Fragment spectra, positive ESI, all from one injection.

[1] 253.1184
# ++++ 50-100%
253.1184 [C12H17N2O4+ precursor]
# +++ 15-50%
221.0916 235.1092 [C12H15N2O3+ (loss of H2O)]
# ++ 4-15%
119.0858 [C9H11+ (loss of C3H6N2O4)] 123.0804 [C8H11O+ (loss of C4H6N2O3)] 162.0917 [C10H12NO+ (loss of C2H5NO3)] 192.1028 [C11H14NO2+ (loss of CH3NO2)] 193.0973 [C10H13N2O2+ (loss of C2H4O2)] 203.0813 [C11H11N2O2+ (loss of CH6O2)] 207.1126 [C11H15N2O2+ (loss of CH2O2)] 208.0964 221.1282 235.1441 236.0912
C12H17N2O4+; most likely C12H16N2O4 as [M+H]+. No structure assigned. Confidence 0.78. Retention 1.5 min.

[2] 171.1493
# ++++ 50-100%
72.0450 [C3H6NO+ (loss of C6H13N)] 89.0715 [C3H9N2O+ (loss of C6H10)] 171.1493 [C9H19N2O+ precursor]
# +++ 15-50%
83.0861 [C6H11+ (loss of C3H8N2O)]
# ++ 4-15%
55.0550 [C4H7+ (loss of C5H12N2O)] 111.0443 147.9447 148.9768
# + 0-4%
83.0496 139.0391 143.0856
C9H19N2O+; most likely C9H18N2O as [M+H]+. No structure assigned. Confidence 0.89. Retention 1.8 min.
Structure candidates for C9H18N2O [M+H]+, most likely first: 3-Cyclohexyl-1,1-dimethylurea, CN(C)C(=O)NC1CCCCC1 0.14 | something else 0.86

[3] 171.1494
# ++++ 50-100%
72.0451 [C3H6NO+ (loss of C6H13N)] 89.0715 [C3H9N2O+ (loss of C6H10)] 171.1494 [C9H19N2O+ precursor]
# +++ 15-50%
83.0862 [C6H11+ (loss of C3H8N2O)]
# ++ 4-15%
55.0550 [C4H7+ (loss of C5H12N2O)] 111.0444 148.9770
# + 0-4%
83.0494 89.9402 107.9508 143.0859 147.9447
C9H19N2O+; most likely C9H18N2O as [M+H]+. No structure assigned. Confidence 0.89. Retention 1.5 min.
Structure candidates for C9H18N2O [M+H]+, most likely first: 3-Cyclohexyl-1,1-dimethylurea, CN(C)C(=O)NC1CCCCC1 0.14 | something else 0.86

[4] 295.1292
# ++++ 50-100%
295.1282 [C14H19N2O5+ precursor]
# +++ 15-50%
217.0979 [C12H13N2O2+ (loss of C2H6O3)] 245.0923 [C13H13N2O3+ (loss of CH6O2)] 249.1223 263.1031 [C13H15N2O4+ (loss of CH4O)] 277.1180
# ++ 4-15%
110.0603 [C6H8NO+ (loss of C8H11NO4)] 161.0965 [C11H13O+ (loss of C3H6N2O4)] 232.0974 [C13H14NO3+ (loss of CH5NO2)] 235.1073 259.1064 277.0811 277.1561 278.1024 [C14H16NO5+ (loss of NH3)]
C14H19N2O5+; most likely C14H18N2O5 as [M+H]+. No structure assigned. Confidence 0.77. Retention 1.6 min.
Structure candidates for C14H18N2O5 [M+H]+, most likely first: Aspartame, COC(=O)C(Cc1ccccc1)NC(=O)C(N)CC(=O)O 0.06 | NC(=O)CCC(NC(Cc1ccccc1)C(=O)O)C(=O)O 0.04 | something else 0.90

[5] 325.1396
# ++++ 50-100%
325.1393 [C15H21N2O6+ precursor]
# +++ 15-50%
279.1344 [C14H19N2O4+ (loss of CH2O2)] 307.0916 307.1289 [C15H19N2O5+ (loss of H2O)]
# ++ 4-15%
247.1084 [C13H15N2O3+ (loss of C2H6O3)] 261.1228 265.1183 [C13H17N2O4+ (loss of C2H4O2)] 275.1020 279.0959 280.1178 289.1175 290.1024 [C15H16NO5+ (loss of H2O + NH3)] 293.1129 308.1134 [C15H18NO6+ (loss of NH3)]
C15H21N2O6+; most likely C15H20N2O6 as [M+H]+. No structure assigned. Confidence 0.70. Retention 1.6 min.

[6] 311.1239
# ++++ 50-100%
293.1135 [C14H17N2O5+ (loss of H2O)] 311.1233 [C14H19N2O6+ precursor]
# +++ 15-50%
74.0971 [C4H12N+] 124.0759 [C7H10NO+ (loss of C7H9NO5)] 220.0979 [C12H14NO3+ (loss of C2H5NO3)] 247.1077 [C13H15N2O3+ (loss of CH2O2 + H2O)] 248.0917 [C13H14NO4+ (loss of CH5NO2)] 251.1026 [C12H15N2O4+ (loss of C2H4O2)] 265.1184 [C13H17N2O4+ (loss of CH2O2)] 275.1021 293.1504
# ++ 4-15%
178.0862 [C10H12NO2+ (loss of C4H7NO4)] 187.0751 [C12H11O2+ (loss of C2H8N2O4)] 204.1019 [C12H14NO2+ (loss of C2H5NO4)]
C14H19N2O6+; most likely C14H18N2O6 as [M+H]+. No structure assigned. Confidence 0.83. Retention 1.6 min.
Structure candidates for C14H18N2O6 [M+H]+, most likely first: NC(=O)CCC(NC(Cc1ccc(O)cc1)C(=O)O)C(=O)O 0.33 | Glutamyltyrosine, NC(CCC(=O)NC(Cc1ccc(O)cc1)C(=O)O)C(=O)O 0.05 | NC(Cc1ccc(O)cc1C(=O)C(N)CCC(=O)O)C(=O)O 0.04 | something else 0.58

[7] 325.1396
# ++++ 50-100%
307.1294 [C15H19N2O5+ (loss of H2O)] 325.1401 [C15H21N2O6+ precursor]
# +++ 15-50%
215.0816 [C12H11N2O2+ (loss of C3H10O4)] 275.1017 279.1338 293.1144 [C14H17N2O5+ (loss of CH4O)] 307.0897
# ++ 4-15%
124.0761 [C7H10NO+] 164.0712 [C9H10NO2+ (loss of C6H11NO4)] 247.1088 [C13H15N2O3+ (loss of C2H6O3)] 261.1228 265.1188 [C13H17N2O4+ (loss of C2H4O2)] 279.0964 289.1180
C15H21N2O6+; most likely C15H20N2O6 as [M+H]+. No structure assigned. Confidence 0.72. Retention 1.7 min.

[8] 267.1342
# ++++ 50-100%
267.1343 [C13H19N2O4+ precursor]
# +++ 15-50%
221.1310 249.1234 [C13H17N2O3+ (loss of H2O)]
# ++ 4-15%
124.0756 [C7H10NO+ (loss of C6H9NO3)] 137.0591 138.0909 [C8H12NO+ (loss of C5H7NO3)] 147.0809 [C10H11O+ (loss of C3H8N2O3)] 178.0858 207.0780 [C10H11N2O3+ (loss of C3H8O)] 207.1139 [C11H15N2O2+ (loss of C2H4O2)] 222.1123 [C12H16NO3+ (loss of CH3NO)] 235.1081 [C12H15N2O3+ (loss of CH4O)] 249.1535 250.1083 [C13H16NO4+ (loss of NH3)]
C13H19N2O4+; most likely C13H18N2O4 as [M+H]+. No structure assigned. Confidence 0.80. Retention 1.7 min.
Structure candidates for C13H18N2O4 [M+H]+, most likely first: COc1cc(OC)nc(C2CCCCC2C(=O)O)n1 0.10 | Atransfusarin, COC(=O)CNC(=O)c1ccc(CCC(C)O)cn1 0.05 | something else 0.85

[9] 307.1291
# ++++ 50-100%
307.1297 [C15H19N2O5+ precursor]
# +++ 15-50%
289.1174
# ++ 4-15%
74.0971 [C4H12N+] 174.0912 [C11H12NO+ (loss of C4H7NO4)] 229.0976 [C13H13N2O2+ (loss of C2H6O3)] 244.0975 [C14H14NO3+ (loss of CH5NO2)] 245.1285 [C14H17N2O2+ (loss of CH2O3)] 247.1078 [C13H15N2O3+ (loss of C2H4O2)] 261.0862 261.1229 275.1042 [C14H15N2O4+ (loss of CH4O)] 279.1334 289.0808 289.1520
C15H19N2O5+; most likely C15H18N2O5 as [M+H]+. No structure assigned. Confidence 0.71. Retention 1.5 min.

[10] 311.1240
# ++++ 50-100%
293.1129 311.1230 [C14H19N2O6+ precursor]
# +++ 15-50%
218.8638 247.1064 248.0923 [C13H14NO4+ (loss of CH5NO2)] 251.1018 265.1187 [C13H17N2O4+ (loss of CH2O2)] 275.1019 293.1498
# ++ 4-15%
74.0970 [C4H12N+] 204.1019 [C12H14NO2+ (loss of C2H5NO4)] 220.0965 266.1026 [C13H16NO5+ (loss of CH3NO)] 279.0986 [C13H15N2O5+ (loss of CH4O)]
C14H19N2O6+; most likely C14H18N2O6 as [M+H]+. No structure assigned. Confidence 0.82. Retention 1.5 min.

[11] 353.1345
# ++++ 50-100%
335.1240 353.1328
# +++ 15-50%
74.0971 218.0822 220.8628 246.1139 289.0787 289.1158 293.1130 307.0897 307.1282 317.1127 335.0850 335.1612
Losses from the precursor: H2O to 335.1240, C2H4O2 to 293.1130. Low-mass fragments fit 74.0971 C4H12N+. Retention 1.5 min.

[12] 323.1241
# ++++ 50-100%
323.1240 [C15H19N2O6+ precursor]
# +++ 15-50%
166.0987 [C10H14O2+•] 277.1186 [C14H17N2O4+ (loss of CH2O2)] 305.1125 305.1505
# ++ 4-15%
159.0812 [C11H11O+ (loss of C4H8N2O5)] 188.1063 216.1017 [C13H14NO2+ (loss of C2H5NO4)] 259.1078 [C14H15N2O3+ (loss of CH2O2 + H2O)] 260.0930 [C14H14NO4+ (loss of CH5NO2)] 263.1015 278.1037 [C14H16NO5+ (loss of CH3NO)] 287.1015 291.0984 [C14H15N2O5+ (loss of CH4O)]
C15H19N2O6+; most likely C15H18N2O6 as [M+H]+. No structure assigned. Confidence 0.76. Retention 1.7 min.

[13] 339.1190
# ++++ 50-100%
229.0997 275.1003 [C11H17NO7+•] 289.1179 293.1141 [C14H17N2O5+ (loss of CH2O2)] 321.1065 321.1450 339.1162 [C15H19N2O7+ precursor]
# +++ 15-50%
74.0970 [C4H12N+] 190.0864 [C11H12NO2+ (loss of C4H7NO5)] 193.0983 [C10H13N2O2+ (loss of C5H6O5)] 232.0976 [C13H14NO3+ (loss of C2H5NO4)] 261.1226 303.0975 307.1281
Best ion formula, uncertain: C15H19N2O7+. Confidence 0.60. Retention 1.7 min.
Structure candidates for C15H18N2O7 [M+H]+, most likely first: COc1cc(N2C(=O)NC(CCC(=O)O)C2=O)cc(OC)c1OC 0.29 | 5-[3,6-bis(2-carboxyethyl)pyrazin-2-yl]-4-oxopentanoic acid, O=C(O)CCC(=O)Cc1nc(CCC(=O)O)cnc1CCC(=O)O 0.03 | something else 0.68

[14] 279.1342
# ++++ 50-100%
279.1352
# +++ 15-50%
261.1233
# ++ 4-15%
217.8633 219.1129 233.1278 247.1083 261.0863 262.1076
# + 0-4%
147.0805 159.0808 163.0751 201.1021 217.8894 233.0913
Best ion formula, uncertain: C14H19N2O4+. Retention 1.7 min.

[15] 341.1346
# ++++ 50-100%
74.0972 [C4H12N+] 323.1230 341.1320 [C15H21N2O7+ precursor]
# +++ 15-50%
83.0498 [C5H7O+] 124.0755 [C7H10NO+] 163.0751 [C10H11O2+ (loss of C5H10N2O5)] 190.0857 203.0699 206.0824 [C11H12NO3+ (loss of C4H9NO4)] 263.1011 277.1200 [C14H17N2O4+ (loss of CH2O2 + H2O)] 295.1293 [C14H19N2O5+ (loss of CH2O2)] 305.1123 323.0828
Best ion formula, uncertain: C15H21N2O7+. Confidence 0.58. Retention 1.7 min.

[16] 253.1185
# ++++ 50-100%
253.1187 [C12H17N2O4+ precursor]
# +++ 15-50%
221.0923 [C11H13N2O3+ (loss of CH4O)] 235.1068
# ++ 4-15%
119.0861 [C9H11+ (loss of C3H6N2O4)] 161.0959 [C11H13O+ (loss of CH4N2O3)] 167.0815 [C8H11N2O2+ (loss of C4H6O2)] 190.0854 193.0976 [C10H13N2O2+ (loss of C2H4O2)] 203.0815 [C11H11N2O2+ (loss of CH6O2)] 207.1152 208.0965 235.0717 235.1447 236.0918 [C12H14NO4+ (loss of NH3)]
C12H17N2O4+; most likely C12H16N2O4 as [M+H]+. No structure assigned. Confidence 0.83. Retention 1.7 min.

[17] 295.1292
# ++++ 50-100%
295.1291 [C14H19N2O5+ precursor]
# +++ 15-50%
277.1184 [C14H17N2O4+ (loss of H2O)]
# ++ 4-15%
124.0760 [C7H10NO+ (loss of C7H9NO4)] 217.0981 [C12H13N2O2+ (loss of C2H6O3)] 232.0961 233.1286 [C13H17N2O2+ (loss of CH2O3)] 235.1081 [C12H15N2O3+ (loss of C2H4O2)] 249.0870 [C12H13N2O4+ (loss of C2H6O)] 249.1226 259.1061 263.1033 [C13H15N2O4+ (loss of CH4O)] 277.0811 277.1566 278.1013
C14H19N2O5+; most likely C14H18N2O5 as [M+H]+. No structure assigned. Confidence 0.72. Retention 1.5 min.

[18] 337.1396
# ++++ 50-100%
337.1398 [C16H21N2O6+ precursor]
# +++ 15-50%
319.1288
# ++ 4-15%
74.0971 [C4H12N+] 159.0802 [C11H11O+ (loss of C5H10N2O5)] 203.0706 [C12H11O3+ (loss of C4H10N2O3)] 259.1081 [C14H15N2O3+ (loss of C2H6O3)] 273.0847 273.1207 [C12H19NO6+•] 291.0954 291.1341 [C15H19N2O4+ (loss of CH2O2)] 301.1164 305.1136 [C15H17N2O5+ (loss of CH4O)] 319.0905 319.1665
C16H21N2O6+; most likely C16H20N2O6 as [M+H]+. No structure assigned. Confidence 0.79. Retention 1.6 min.

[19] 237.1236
# ++++ 50-100%
237.1236 [C12H17N2O3+ precursor]
# +++ 15-50%
219.1135 [C12H15N2O2+ (loss of H2O)]
# ++ 4-15%
105.0700 [C8H9+ (loss of C4H8N2O3)] 119.0858 [C9H11+ (loss of C3H6N2O3)] 136.0760 [C8H10NO+ (loss of C4H7NO2)] 164.0707 [C9H10NO2+ (loss of C3H7NO)] 176.1076 [C11H14NO+ (loss of CH3NO2)] 177.1020 [C10H13N2O+ (loss of C2H4O2)] 192.1011 205.0981 [C11H13N2O2+ (loss of CH4O)] 205.1331 219.0769 219.1491 220.0971 [C12H14NO3+ (loss of NH3)]
C12H17N2O3+; most likely C12H16N2O3 as [M+H]+. No structure assigned. Confidence 0.71. Retention 1.6 min.
Structure candidates for C12H16N2O3 [M+H]+, most likely first: Cyclobarbital, CCC1(C2=CCCCC2)C(=O)NC(=O)NC1=O 0.35 | something else 0.65

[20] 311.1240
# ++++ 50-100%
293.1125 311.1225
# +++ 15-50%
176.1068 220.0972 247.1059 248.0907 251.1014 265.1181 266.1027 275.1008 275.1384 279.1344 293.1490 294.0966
C14H19N2O6+; most likely C14H18N2O6 as [M+H]+. No structure assigned. Retention 1.7 min.

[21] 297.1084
# ++++ 50-100%
251.1025 [C12H15N2O4+ (loss of CH2O2)] 261.1234 279.0968 279.1343 297.1083 [C13H17N2O6+ precursor]
# +++ 15-50%
124.0755 [C7H10NO+ (loss of C6H7NO5)] 162.0913 [C10H12NO+ (loss of C3H5NO5)] 190.0856 208.0967 [C11H14NO3+ (loss of C2H3NO3)] 220.7462 223.1085 [C11H15N2O3+ (loss of C2H2O3)] 235.1437 247.1077 280.0819 [C13H14NO6+ (loss of NH3)]
Best ion formula, uncertain: C13H17N2O6+. Confidence 0.63. Retention 1.5 min.

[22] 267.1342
# ++++ 50-100%
267.1342 [C13H19N2O4+ precursor]
# +++ 15-50%
231.1127 [C13H15N2O2+ (loss of 2 H2O)] 249.1232
# ++ 4-15%
150.0909 [C9H12NO+ (loss of C4H7NO3)] 178.0855 179.0826 [C9H11N2O2+ (loss of C4H8O2)] 203.1180 [C12H15N2O+ (loss of CH2O2 + H2O)] 205.1342 [C12H17N2O+ (loss of CH2O3)] 207.1126 [C11H15N2O2+ (loss of C2H4O2)] 217.0971 [C12H13N2O2+ (loss of CH6O2)] 221.0927 [C11H13N2O3+ (loss of C2H6O)] 222.1128 [C12H16NO3+ (loss of CH3NO)] 235.1078 [C12H15N2O3+ (loss of CH4O)] 249.0880
C13H19N2O4+; most likely C13H18N2O4 as [M+H]+. No structure assigned. Confidence 0.82. Retention 1.5 min.

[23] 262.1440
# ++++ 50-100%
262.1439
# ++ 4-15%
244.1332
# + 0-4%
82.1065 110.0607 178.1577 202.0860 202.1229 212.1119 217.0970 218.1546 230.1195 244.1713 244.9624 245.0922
C15H20NO3+; most likely C15H19NO3 as [M+H]+. No structure assigned. Retention 1.6 min.

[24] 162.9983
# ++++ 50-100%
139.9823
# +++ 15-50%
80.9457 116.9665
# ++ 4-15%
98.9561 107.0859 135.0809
Reads as inorganic or metal-containing ion. Confidence 0.80. Retention 1.6 min.

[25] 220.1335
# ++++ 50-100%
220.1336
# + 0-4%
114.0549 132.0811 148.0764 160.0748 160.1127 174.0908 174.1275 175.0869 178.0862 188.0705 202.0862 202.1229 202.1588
C13H18NO2+; most likely C13H17NO2 as [M+H]+. No structure assigned. Retention 1.6 min.

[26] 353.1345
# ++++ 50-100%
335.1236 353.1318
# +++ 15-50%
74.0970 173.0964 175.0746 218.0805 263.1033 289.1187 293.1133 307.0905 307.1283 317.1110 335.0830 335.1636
Losses from the precursor: C2H4O2 to 293.1133, CH2O2 + H2O to 289.1187. Low-mass fragments fit 74.0970 C4H12N+. Retention 1.6 min.

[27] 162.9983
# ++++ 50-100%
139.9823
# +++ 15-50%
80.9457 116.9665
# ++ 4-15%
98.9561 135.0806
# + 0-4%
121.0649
Reads as inorganic or metal-containing ion. Confidence 0.80. Retention 1.7 min.

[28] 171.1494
# ++++ 50-100%
72.0451 [C3H6NO+ (loss of C6H13N)] 89.0715 [C3H9N2O+ (loss of C6H10)] 171.1494 [C9H19N2O+ precursor]
# +++ 15-50%
83.0861 [C6H11+ (loss of C3H8N2O)]
# ++ 4-15%
55.0550 [C4H7+ (loss of C5H12N2O)] 83.0497 [C5H7O+ (loss of C4H12N2)] 111.0444 111.0556 125.0600 130.9666 147.9456 148.9774
# + 0-4%
88.9084 158.0452
C9H19N2O+; most likely C9H18N2O as [M+H]+. No structure assigned. Confidence 0.88. Retention 1.7 min.
Structure candidates for C9H18N2O [M+H]+, most likely first: 3-Cyclohexyl-1,1-dimethylurea, CN(C)C(=O)NC1CCCCC1 0.14 | something else 0.86

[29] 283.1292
# ++++ 50-100%
268.9786 283.1295 [C13H19N2O5+ precursor]
# +++ 15-50%
89.0603 [C4H9O2+ (loss of C9H10N2O3)] 265.1188 [C13H17N2O4+ (loss of H2O)]
# ++ 4-15%
95.0497 [C6H7O+ (loss of C7H12N2O4)] 124.0762 [C7H10NO+ (loss of C6H9NO4)] 149.0604 [C9H9O2+ (loss of C4H10N2O3)] 176.1077 [C11H14NO+ (loss of C2H5NO4)] 220.0968 [C12H14NO3+ (loss of CH5NO2)] 223.1080 [C11H15N2O3+ (loss of C2H4O2)] 237.1240 [C12H17N2O3+ (loss of CH2O2)] 238.1082 [C12H16NO4+ (loss of CH3NO)] 266.1033 [C13H16NO5+ (loss of NH3)] 266.9991
Best ion formula, uncertain: C13H19N2O5+. Confidence 0.55. Retention 1.6 min.

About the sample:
Source given for the study: environmental samples
MS platform: Q Exactive HF
Preparation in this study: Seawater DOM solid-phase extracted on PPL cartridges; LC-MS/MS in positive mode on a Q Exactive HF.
Run details: setting: ocean cast 43; method: LC-MS/MS positive mode, Q Exactive HF; extract: PPL solid-phase extraction; material: seawater dissolved organic matter
Data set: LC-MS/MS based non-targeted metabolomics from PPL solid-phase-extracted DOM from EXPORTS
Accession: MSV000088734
